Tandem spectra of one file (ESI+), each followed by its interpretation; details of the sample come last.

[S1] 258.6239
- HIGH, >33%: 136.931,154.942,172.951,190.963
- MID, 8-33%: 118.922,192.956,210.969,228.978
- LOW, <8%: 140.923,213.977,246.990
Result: Likely inorganic or metal-containing ion. Estimated probability 0.80. Observed at 6.8 min.

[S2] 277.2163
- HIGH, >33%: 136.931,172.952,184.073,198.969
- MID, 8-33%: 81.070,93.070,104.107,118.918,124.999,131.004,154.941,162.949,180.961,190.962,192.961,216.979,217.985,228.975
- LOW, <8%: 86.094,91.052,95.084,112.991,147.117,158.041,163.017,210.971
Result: By mass alone: 147.117 C11H15+, 93.070 C7H9+, 81.070 C6H9+. Observed at 6.8 min.

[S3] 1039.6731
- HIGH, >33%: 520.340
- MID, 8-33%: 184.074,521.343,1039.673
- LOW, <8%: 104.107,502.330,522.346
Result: Ion formula probably C52H101N2O14P2+. Much of the strong signal is not assigned to this ion. Observed at 6.8 min.

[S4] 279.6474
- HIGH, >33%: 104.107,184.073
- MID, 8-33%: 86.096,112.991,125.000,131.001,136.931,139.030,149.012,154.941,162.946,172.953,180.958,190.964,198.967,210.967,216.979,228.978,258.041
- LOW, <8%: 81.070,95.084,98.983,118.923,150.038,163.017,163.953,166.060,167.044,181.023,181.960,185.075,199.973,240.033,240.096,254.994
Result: Not annotated. Observed at 6.8 min.

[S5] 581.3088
- HIGH, >33%: 155.010 [C3H8O5P+]
- MID, 8-33%: 98.984 [H4O4P+],265.252 [C18H33O+],339.292,340.289
- LOW, <8%: 109.026,109.103,121.101 [C9H13+],123.117 [C9H15+],135.116 [C10H15+],149.133 [C11H17+],156.016,184.073,243.029,247.246,266.246,313.272,317.064,353.267
Result: Tentatively the lipid LPI 18:1 (C27H51O12P, [M+H-H2O]+). Estimated probability 0.53. Observed at 6.9 min.

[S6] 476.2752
- HIGH, >33%: 313.274 [C19H37O3+],433.233 [C19H39NaO7P+]
- MID, 8-33%: 195.003 [C3H9NaO6P+],415.223 [C19H37NaO6P+],434.237
- LOW, <8%: 120.966,228.978,308.943,314.277,353.264,435.241,449.196,450.203,467.210,476.275 [precursor]
Result: Tentatively the lipid LPE 16:0 (C21H44NO7P, [M+Na]+). Estimated probability 0.59. Observed at 7.0 min.

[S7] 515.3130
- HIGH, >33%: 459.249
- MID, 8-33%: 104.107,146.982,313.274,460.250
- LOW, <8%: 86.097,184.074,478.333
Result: Ranked ion formulas (unconfirmed): C29H43N2O6+ (52% of fragment height). Neutral losses: C4H8 to 459.249. By mass alone: 104.107 C5H14NO+. Often a marker: 104.107 (choline); isomers are possible. Observed at 7.0 min.

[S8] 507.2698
- HIGH, >33%: 176.991 [C3H7NaO5P+],195.003 [C3H9NaO6P+],313.274 [C19H37O3+],507.270 [precursor]
- MID, 8-33%: 269.040 [C6H15NaO8P+],314.279,415.222 [C19H37NaO6P+],433.236 [C21H38O7P+],489.258 [C22H43NaO8P+]
- LOW, <8%: 140.068,177.994,184.073,196.009,257.248,315.279,353.260,416.228,490.275,505.355
Result: Probably LPG 16:0, C22H45O9P, as [M+Na]+. Estimated probability 0.90. Observed at 7.1 min.

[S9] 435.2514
- HIGH, >33%: 98.985 [H4O4P+],155.011 [C3H8O5P+],337.274 [C21H37O3+]
- MID, 8-33%: 81.071,95.085 [C7H11+],109.101 [C8H13+],123.117 [C9H15+],135.117 [C10H15+],173.021 [C3H10O6P+],245.227 [C18H29+],263.237 [C18H31O+],338.277
- LOW, <8%: 93.068,97.102,105.070 [C8H9+],107.085,119.084,121.100,133.100,137.136,140.067,147.115,149.135,151.150,156.013,161.132 [C12H17+],163.147 [C12H19+],175.149 [C13H19+],264.238
Result: Tentatively the lipid LPA 18:2 (C21H39O7P, [M+H]+). Estimated probability 0.58. Observed at 7.1 min.

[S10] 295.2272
- HIGH, >33%: 81.070 [C6H9+],93.069 [C7H9+],95.086 [C7H11+],105.070 [C8H9+],107.085 [C8H11+],109.102 [C8H13+],119.086 [C9H11+],121.103,131.087,133.101 [C10H13+],135.118,145.102 [C11H13+],147.117 [C11H15+],277.217 [C18H29O2+]
- MID, 8-33%: 67.054 [C5H7+],79.054 [C6H7+],83.084,91.055 [C7H7+],97.101 [C7H13+],105.045,109.064 [C7H9O+],111.080 [C7H11O+],117.069,123.116 [C9H15+],134.105,135.082,143.084,149.133 [C11H17+],159.116 [C12H15+],161.131,173.131,175.150,185.133,187.149,205.159 [C14H21O+],259.208
Result: The ion is C18H31O3+. This scan alone may not settle the call. Estimated probability 0.98. Observed at 7.2 min.

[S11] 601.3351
- HIGH, >33%: 341.306 [C21H41O3+]
- MID, 8-33%: 155.011 [C3H8O5P+],342.309
- LOW, <8%: 173.021,261.038,335.074
Result: Probably LPI 18:0, C27H53O12P, as [M+H]+. Estimated probability 0.78. Observed at 7.3 min.

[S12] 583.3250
- HIGH, >33%: 155.011 [C3H8O5P+],341.305 [C21H41O3+]
- MID, 8-33%: 98.983 [H4O4P+],267.269 [C18H35O+]
- LOW, <8%: 156.017,317.063 [C9H18O10P+],342.308,421.269
Result: Probably LPI 18:0, C27H53O12P, as [M+H-H2O]+. Estimated probability 0.78. Observed at 7.4 min.

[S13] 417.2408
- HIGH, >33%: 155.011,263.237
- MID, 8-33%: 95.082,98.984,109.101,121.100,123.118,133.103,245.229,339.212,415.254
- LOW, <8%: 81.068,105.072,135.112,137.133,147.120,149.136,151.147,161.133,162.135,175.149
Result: By mass alone: 161.133 C12H17+, 137.133 C10H17+, 135.112 C5H15N2O2+, 109.101 C8H13+. Observed at 7.4 min.

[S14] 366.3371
- HIGH, >33%: 307.264 [C20H35O2+]
- MID, 8-33%: 308.268,366.337 [precursor]
- LOW, <8%: 81.071 [C6H9+],95.085 [C7H11+],137.133
Result: C23H44NO2+; most likely C23H44NO2 as [M]+. No structure assigned. Estimated probability 0.90. Observed at 7.5 min.

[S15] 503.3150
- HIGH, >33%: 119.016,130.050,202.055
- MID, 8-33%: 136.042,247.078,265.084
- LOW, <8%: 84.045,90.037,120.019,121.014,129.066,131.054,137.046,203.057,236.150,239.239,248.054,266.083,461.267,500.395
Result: By mass alone: 130.050 C5H8NO3+, 129.066 C5H9N2O2+, 84.045 C4H6NO+. Observed at 7.6 min.

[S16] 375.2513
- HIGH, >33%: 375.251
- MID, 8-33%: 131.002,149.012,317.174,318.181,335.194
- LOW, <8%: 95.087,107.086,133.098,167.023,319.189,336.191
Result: The ion is C21H36NaO4+. Another ion of the same compound would help confirm this. Observed at 7.7 min.

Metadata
Source given for the study: food metagenome
Instrument: maXis
Study design: Untargeted LC-MS/MS metabolomics of a wide range of fruit, vegetable and other plant foods extracted with ethanol, as part of the Global FoodOmics project. Runs are single food items, with solvent blanks and standard mixes; no treatment comparison is intended.
Preparation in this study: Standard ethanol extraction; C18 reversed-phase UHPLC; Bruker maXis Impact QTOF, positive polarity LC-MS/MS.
Sample metadata: method: C18 RP-UHPLC, positive mode, maXis Impact; extract: ethanol
Study: GFOP - Food - Plate20 fruit/veg
Keywords: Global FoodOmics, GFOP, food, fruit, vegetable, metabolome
